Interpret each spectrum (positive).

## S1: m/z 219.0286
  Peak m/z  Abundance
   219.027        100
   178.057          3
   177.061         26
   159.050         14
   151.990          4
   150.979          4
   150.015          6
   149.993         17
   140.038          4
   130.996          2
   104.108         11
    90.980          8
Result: Reads as inorganic or metal-containing ion. This scan alone may not settle the call. (p = 0.78). Retention 0.3 min.

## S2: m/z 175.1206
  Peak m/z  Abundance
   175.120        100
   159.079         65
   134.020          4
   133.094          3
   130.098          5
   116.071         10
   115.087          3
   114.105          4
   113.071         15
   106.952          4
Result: Ion formula C6H15N4O2+; adduct and structure open. This scan alone may not settle the call. Retention 0.3 min.

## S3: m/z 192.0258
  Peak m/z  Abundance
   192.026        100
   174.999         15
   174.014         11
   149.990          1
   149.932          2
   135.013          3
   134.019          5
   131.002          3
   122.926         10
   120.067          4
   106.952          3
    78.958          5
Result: Best ion formula, uncertain: C7H7NNaO4+. Another ion of the same compound would help confirm this. Retention 0.3 min.

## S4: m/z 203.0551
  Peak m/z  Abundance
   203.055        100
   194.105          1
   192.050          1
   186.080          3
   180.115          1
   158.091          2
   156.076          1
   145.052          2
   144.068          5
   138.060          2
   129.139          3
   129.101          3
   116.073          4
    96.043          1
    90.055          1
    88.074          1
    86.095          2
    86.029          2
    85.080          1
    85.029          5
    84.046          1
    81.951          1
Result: By mass alone: 85.029 C4H5O2+, 84.046 C4H6NO+. Retention 0.3 min.

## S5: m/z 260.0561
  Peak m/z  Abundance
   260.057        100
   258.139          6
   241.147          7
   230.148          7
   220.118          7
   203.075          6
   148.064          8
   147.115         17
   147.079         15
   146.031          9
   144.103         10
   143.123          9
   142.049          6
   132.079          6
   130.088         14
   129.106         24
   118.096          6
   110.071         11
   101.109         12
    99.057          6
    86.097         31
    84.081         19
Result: By mass alone: 99.057 C4H7N2O+. Retention 0.3 min.

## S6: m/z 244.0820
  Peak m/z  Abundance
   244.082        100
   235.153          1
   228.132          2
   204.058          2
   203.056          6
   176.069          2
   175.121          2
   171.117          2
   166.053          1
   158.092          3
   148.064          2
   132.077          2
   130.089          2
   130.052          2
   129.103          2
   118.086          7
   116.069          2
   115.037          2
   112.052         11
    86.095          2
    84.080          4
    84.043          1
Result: Best ion formula, uncertain: C8H15NNaO6+. This scan alone may not settle the call. Retention 0.3 min.

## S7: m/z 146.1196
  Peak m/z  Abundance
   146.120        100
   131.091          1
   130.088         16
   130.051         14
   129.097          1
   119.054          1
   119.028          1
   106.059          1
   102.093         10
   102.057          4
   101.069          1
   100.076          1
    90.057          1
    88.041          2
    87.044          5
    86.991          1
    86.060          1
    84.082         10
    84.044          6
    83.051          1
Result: By mass alone: 130.088 C6H12NO2+, 102.093 C5H12NO+, 102.057 C4H8NO2+, 90.057 C3H8NO2+, 88.041 C3H6NO2+, 87.044 C4H7O2+, 84.082 C5H10N+. Retention 0.3 min.

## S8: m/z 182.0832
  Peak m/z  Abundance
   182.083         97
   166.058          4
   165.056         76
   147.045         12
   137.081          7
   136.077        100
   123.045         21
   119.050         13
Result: Likely Tyrosine, NC(Cc1ccc(O)cc1)C(=O)O (C9H11NO3, [M+H]+). (p = 0.90). Retention 0.3 min.
Peaks: 182.083 C9H12NO3+ (precursor); 165.056 C9H9O3+; 147.045 C9H7O2+; 136.077 C8H10NO+ tyrosine immonium; 123.045 C7H7O2+; 119.050 C8H7O+
Chance of each structure for C9H11NO3 [M+H]+: 0.90 Tyrosine, NC(Cc1ccc(O)cc1)C(=O)O; 0.10 something else

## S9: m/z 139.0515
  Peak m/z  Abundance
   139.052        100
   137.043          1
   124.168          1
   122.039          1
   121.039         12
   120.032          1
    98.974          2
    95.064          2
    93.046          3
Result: Ion C6H7N2O2+, likely [M+H]+ of C6H6N2O2; structure open. (p = 0.77). Retention 0.4 min.
Peaks: 139.052 C6H7N2O2+ (precursor); 121.039 C6H5N2O+; 93.046 C5H5N2+
Chance of each structure for C6H6N2O2 [M+H]+: 0.10 Urocanic acid, O=C(O)C=Cc1cnc[nH]1; 0.90 something else

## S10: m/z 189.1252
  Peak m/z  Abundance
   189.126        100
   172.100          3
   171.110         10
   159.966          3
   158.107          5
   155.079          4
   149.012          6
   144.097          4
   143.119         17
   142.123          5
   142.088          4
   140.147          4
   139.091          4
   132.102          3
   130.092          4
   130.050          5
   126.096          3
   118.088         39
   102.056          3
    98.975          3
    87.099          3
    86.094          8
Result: Ion C8H17N2O3+, likely [M+H]+ of C8H16N2O3; structure open. Class: Carboxylic acids and derivatives. (p = 0.83). Retention 0.4 min.
Peaks: 189.126 C8H17N2O3+ (precursor); 143.119 C7H15N2O+; 142.088 C7H12NO2+; 132.102 C6H14NO2+; 130.050 C5H8NO3+; 118.088 C5H12NO2+; 102.056 C4H8NO2+

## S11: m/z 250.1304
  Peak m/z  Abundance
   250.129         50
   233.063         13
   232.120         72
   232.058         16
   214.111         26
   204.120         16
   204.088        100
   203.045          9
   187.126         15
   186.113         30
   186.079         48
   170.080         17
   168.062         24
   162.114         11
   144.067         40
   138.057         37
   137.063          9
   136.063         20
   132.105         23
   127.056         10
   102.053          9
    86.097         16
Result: Best ion formula, uncertain: C10H20NO6+. This scan alone may not settle the call. (p = 0.83). Retention 0.4 min.
Peaks: 250.129 C10H20NO6+ (precursor); 232.120 C10H18NO5+; 204.088 C8H14NO5+; 186.113 C9H16NO3+; 162.114 C7H16NO3+; 144.067 C6H10NO3+; 138.057 C7H8NO2+; 86.097 C5H12N+
Chance of each structure for C10H19NO6 [M+H]+: 0.14 Conagenin, CC(O)C(C)C(O)C(=O)NC(C)(CO)C(=O)O; 0.86 something else

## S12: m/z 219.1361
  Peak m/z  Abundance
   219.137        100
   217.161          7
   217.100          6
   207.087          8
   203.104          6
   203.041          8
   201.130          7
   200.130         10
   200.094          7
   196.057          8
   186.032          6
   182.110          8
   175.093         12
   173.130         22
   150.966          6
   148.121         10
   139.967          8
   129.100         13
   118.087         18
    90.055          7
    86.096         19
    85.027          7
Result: Ion formula C9H19N2O4+; adduct and structure open. This scan alone may not settle the call. Retention 0.5 min.

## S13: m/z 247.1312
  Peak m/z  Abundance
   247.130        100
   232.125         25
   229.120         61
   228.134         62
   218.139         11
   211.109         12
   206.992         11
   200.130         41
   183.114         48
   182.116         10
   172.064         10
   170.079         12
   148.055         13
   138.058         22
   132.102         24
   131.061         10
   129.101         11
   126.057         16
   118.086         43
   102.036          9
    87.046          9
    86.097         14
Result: Ion formula C10H19N2O5+; adduct and structure open. This scan alone may not settle the call. Retention 0.5 min.

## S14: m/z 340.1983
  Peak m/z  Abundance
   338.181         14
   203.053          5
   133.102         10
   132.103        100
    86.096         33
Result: Tentative formulas, best first: C14H30NO8+ (72% of fragment height). By mass alone: 133.102 C10H13+, 86.096 C5H12N+. Retention 0.5 min.

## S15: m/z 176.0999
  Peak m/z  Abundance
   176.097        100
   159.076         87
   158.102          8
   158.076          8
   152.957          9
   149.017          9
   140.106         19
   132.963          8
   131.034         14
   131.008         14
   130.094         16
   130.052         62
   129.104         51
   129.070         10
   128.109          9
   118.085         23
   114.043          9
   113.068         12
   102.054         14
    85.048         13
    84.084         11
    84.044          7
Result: Mass differences fit CH2O2 to 130.094. By mass alone: 129.104 C6H13N2O+, 128.109 C7H14NO+. Retention 0.5 min.

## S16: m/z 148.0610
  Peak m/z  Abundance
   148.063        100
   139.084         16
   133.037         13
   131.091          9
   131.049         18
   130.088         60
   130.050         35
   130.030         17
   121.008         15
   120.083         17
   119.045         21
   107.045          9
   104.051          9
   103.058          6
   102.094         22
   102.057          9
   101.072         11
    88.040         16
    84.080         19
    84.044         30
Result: Ion C5H10NO4+, likely [M+H]+ of C5H9NO4; structure open. Retention 0.5 min.

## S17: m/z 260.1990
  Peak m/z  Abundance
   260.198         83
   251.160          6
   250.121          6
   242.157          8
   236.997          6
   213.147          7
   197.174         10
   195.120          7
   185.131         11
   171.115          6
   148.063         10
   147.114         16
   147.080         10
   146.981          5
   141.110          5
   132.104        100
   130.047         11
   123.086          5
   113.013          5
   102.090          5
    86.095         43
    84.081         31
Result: Ion formula C12H26N3O3+; adduct and structure open. This scan alone may not settle the call. Retention 0.5 min.

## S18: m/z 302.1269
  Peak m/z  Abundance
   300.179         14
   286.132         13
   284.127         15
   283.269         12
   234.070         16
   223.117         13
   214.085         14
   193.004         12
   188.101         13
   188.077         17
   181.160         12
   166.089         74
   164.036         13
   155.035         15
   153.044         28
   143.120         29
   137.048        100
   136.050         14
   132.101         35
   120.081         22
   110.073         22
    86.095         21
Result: Best ion formula, uncertain: C14H16N5O3+. This scan alone may not settle the call. Retention 0.5 min.

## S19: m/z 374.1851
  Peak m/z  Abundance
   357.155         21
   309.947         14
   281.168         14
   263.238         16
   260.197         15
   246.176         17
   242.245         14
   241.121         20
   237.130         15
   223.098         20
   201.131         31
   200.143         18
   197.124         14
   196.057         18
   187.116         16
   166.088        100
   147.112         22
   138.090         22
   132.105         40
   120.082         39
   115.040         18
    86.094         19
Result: By mass alone: 120.082 C8H10N+, 115.040 C5H7O3+. Retention 0.5 min.

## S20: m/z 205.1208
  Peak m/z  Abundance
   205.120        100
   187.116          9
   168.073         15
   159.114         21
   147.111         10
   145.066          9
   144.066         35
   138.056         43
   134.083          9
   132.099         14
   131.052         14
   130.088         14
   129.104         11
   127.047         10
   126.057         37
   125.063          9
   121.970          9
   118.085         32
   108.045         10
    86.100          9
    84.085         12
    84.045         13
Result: Mass differences fit C2H5NO2 to 130.088. By mass alone: 144.066 C6H10NO3+, 130.088 C6H12NO2+, 129.104 C6H13N2O+, 84.045 C4H6NO+. Retention 0.5 min.

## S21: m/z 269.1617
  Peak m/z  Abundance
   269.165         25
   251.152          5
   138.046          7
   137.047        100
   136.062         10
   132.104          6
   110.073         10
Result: Ion C12H21N4O3+, likely [M+H]+ of C12H20N4O3; structure open. This scan alone may not settle the call. (p = 0.76). Retention 0.5 min.
Peaks: 269.165 C12H21N4O3+ (precursor); 251.152 C12H19N4O2+; 137.047 C5H5N4O+; 110.073 C5H8N3+
Chance of each structure for C12H20N4O3 [M+H]+: 0.16 Histidinyl-Leucine, CC(C)CC(NC(=O)C(N)Cc1c[nH]cn1)C(=O)O; 0.10 Histidinyl-Isoleucine, CCC(C)C(NC(=O)C(N)Cc1c[nH]cn1)C(=O)O; 0.03 CC(C)CC(NC(=O)C(N)Cn1cccn1)C(=O)O (in silico); 0.71 something else

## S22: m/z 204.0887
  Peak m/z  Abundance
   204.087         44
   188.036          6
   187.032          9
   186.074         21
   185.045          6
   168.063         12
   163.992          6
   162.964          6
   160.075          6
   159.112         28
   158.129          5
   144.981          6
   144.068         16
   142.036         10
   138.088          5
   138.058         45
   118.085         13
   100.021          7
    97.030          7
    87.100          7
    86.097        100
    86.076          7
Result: Ion formula C8H14NO5+; adduct and structure open. This scan alone may not settle the call. Retention 0.6 min.

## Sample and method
Organism: Mus musculus
Mass spectrometer: maXis
Genotype: Cd8a knockout
Health: obese, CD8KO
Time: 11 months
Treatment: high-fat diet
Antibiotics: none
Method: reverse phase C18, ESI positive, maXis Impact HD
Extract: ethanol-water (9:1)
Strain: C57Bl/6
Material: feces
Title: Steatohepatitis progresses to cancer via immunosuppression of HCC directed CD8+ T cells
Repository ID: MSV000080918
